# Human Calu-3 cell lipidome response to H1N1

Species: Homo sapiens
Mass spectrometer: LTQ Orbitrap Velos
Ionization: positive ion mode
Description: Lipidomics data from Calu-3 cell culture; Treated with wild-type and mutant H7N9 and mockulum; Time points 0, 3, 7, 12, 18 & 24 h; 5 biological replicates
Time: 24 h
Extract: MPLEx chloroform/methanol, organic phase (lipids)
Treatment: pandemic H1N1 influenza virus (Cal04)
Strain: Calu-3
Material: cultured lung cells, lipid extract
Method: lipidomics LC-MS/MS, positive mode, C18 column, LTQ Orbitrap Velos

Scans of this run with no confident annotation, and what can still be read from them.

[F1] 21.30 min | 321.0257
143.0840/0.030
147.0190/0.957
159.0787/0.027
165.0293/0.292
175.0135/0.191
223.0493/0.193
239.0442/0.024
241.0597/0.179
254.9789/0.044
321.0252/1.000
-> Reads as metal adduct ion. Estimated probability 0.52.

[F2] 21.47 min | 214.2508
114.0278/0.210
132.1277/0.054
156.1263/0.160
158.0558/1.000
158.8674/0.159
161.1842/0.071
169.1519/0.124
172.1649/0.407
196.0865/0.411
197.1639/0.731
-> Tentative composition C14H32N+. Much of the strong signal is not assigned to this ion.

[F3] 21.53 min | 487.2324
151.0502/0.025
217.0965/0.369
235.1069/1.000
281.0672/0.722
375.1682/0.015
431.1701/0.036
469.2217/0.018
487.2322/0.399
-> Formula candidates: C24H41O6P2+ (score 0.89, explains 100%). If right, neutral C24H40O6P2, [M+H]+. Assuming C24H41O6P2+: fragment formulas: 281.0672 C10H19O5P2+, 217.0965 C10H18O3P+.
